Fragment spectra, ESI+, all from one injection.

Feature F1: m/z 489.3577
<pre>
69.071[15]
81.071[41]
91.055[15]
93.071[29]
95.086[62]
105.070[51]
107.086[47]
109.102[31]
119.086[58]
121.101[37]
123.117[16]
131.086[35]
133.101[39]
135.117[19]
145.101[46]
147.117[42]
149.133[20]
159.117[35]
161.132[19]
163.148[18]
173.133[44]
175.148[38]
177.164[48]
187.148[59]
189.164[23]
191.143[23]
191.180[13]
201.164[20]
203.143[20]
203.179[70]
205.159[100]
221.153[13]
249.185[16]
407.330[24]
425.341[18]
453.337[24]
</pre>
[M+H]+ of C30H48O5; probably bayogenin, CC1(C)CCC2(C(=O)O)CCC3(C)C(=CCC4C5(C)CC(O)C(O)C(C)(CO)C5CCC43C)C2C1 or a near isomer. (p = 0.74). Collision energy 27.5.
Candidates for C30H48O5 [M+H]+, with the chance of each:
  26% bayogenin, CC1(C)CCC2(C(=O)O)CCC3(C)C(=CCC4C5(C)CC(O)C(O)C(C)(CO)C5CCC43C)C2C1
  22% Asiatic Acid, CC1CCC2(C(=O)O)CCC3(C)C(=CCC4C5(C)CC(O)C(O)C(C)(CO)C5CCC43C)C2C1C
  52% none of these

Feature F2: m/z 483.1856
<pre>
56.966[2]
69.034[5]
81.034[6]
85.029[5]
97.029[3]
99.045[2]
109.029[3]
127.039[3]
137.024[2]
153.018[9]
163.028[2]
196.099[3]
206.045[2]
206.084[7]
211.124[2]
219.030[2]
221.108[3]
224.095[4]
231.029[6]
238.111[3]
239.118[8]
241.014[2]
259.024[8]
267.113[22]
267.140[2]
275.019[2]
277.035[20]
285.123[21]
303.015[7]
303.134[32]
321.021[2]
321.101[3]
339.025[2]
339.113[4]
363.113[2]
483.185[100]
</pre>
Low-mass fragments fit 153.018 C7H5O4+, 127.039 C6H7O3+, 109.029 C6H5O2+. Collision energy 27.5.

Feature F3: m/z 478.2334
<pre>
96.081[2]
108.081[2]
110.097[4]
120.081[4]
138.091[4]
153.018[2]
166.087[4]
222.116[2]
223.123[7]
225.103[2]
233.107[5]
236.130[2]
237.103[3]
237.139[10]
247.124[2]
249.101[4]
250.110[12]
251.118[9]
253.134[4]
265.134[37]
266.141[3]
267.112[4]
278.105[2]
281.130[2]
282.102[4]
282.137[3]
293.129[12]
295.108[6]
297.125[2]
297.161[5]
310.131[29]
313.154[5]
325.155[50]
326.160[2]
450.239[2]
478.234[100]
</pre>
C27H32N3O5+; most likely C27H31N3O5 as [M+H]+. No structure assigned. (p = 0.78). Collision energy 27.5.

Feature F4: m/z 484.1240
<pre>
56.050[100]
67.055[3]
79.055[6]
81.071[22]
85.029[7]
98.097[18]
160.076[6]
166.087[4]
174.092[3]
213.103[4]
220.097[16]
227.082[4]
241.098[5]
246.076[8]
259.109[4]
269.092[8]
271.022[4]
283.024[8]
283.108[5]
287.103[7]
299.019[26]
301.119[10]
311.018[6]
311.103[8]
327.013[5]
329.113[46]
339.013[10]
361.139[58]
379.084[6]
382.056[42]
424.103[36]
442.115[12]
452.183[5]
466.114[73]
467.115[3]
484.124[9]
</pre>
Neutral losses: H2O to 466.114, C2H2O to 442.115, C2H4O2 to 424.103. Low-mass fragments fit 98.097 C6H12N+, 85.029 C4H5O2+. Collision energy 27.5.

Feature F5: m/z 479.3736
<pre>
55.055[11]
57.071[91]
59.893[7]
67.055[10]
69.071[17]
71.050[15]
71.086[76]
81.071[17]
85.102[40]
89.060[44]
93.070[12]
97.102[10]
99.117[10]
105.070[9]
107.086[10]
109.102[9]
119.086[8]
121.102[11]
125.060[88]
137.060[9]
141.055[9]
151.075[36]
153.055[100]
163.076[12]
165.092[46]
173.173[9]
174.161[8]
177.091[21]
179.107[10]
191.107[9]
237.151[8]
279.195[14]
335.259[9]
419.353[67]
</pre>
Best ion formula, uncertain: C29H51O5+. (p = 0.78). Collision energy 27.5.

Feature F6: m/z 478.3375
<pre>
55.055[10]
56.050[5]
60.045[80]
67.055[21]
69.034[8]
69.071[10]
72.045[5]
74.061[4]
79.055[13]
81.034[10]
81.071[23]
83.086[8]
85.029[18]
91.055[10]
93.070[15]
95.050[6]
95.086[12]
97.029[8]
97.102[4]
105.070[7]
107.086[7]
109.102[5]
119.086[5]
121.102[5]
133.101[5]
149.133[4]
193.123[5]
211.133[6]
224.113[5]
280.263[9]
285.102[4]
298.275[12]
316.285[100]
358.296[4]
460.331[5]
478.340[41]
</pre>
C24H48NO8+; most likely C24H47NO8 as [M+H]+. No structure assigned. (p = 0.83). Collision energy 27.5.

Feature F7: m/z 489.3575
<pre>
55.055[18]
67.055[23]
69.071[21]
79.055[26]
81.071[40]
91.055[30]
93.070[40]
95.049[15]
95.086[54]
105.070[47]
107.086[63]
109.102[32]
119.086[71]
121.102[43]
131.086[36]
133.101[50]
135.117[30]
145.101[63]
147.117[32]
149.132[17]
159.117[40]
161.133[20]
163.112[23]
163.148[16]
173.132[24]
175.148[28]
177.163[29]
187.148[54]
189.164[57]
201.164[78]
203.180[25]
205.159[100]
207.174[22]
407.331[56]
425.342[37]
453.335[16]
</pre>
C30H49O5+; most likely C30H48O5 as [M+H]+. No structure assigned. (p = 0.97). Collision energy 27.5.
Candidates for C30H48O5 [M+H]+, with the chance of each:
  11% euscaphic acid, CC1CCC2(C(=O)O)CCC3(C)C(=CCC4C5(C)CC(O)C(O)C(C)(C)C5CCC43C)C2C1(C)O
  9% Asiatic Acid, CC1CCC2(C(=O)O)CCC3(C)C(=CCC4C5(C)CC(O)C(O)C(C)(CO)C5CCC43C)C2C1C
  5% CC1CC(C(=O)O)C2CCC3(C)C(=CCC4C5(C)CC(O)C(O)C(C)(CO)C5CCC43C)C2C1C
  3% CC1CCC2(C(=O)O)CCC3(C)C(=CCC4C5(C)CCC(O)(O)C(C)(CO)C5CCC43C)C2C1C
  3% arjunic acid, CC1(C)CCC2(C(=O)O)CCC3(C)C(=CCC4C5(C)CC(O)C(O)C(C)(C)C5CCC43C)C2C1O
  69% none of these

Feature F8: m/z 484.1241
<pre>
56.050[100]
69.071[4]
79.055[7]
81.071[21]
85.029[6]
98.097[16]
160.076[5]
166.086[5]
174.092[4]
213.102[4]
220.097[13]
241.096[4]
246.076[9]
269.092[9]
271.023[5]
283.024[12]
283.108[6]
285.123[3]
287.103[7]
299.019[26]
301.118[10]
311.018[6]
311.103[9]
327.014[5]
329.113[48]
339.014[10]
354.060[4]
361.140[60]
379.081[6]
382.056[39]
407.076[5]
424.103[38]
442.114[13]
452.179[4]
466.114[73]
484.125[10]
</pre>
Neutral losses: H2O to 466.114, C2H2O to 442.114, C2H4O2 to 424.103. Low-mass fragments fit 98.097 C6H12N+, 85.029 C4H5O2+. Collision energy 27.5.

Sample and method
Study organism: Punica granatum
Acquired on: Q Exactive
Title: Reference metabolome of Punica granatum, several tissues, redundant spectra removed
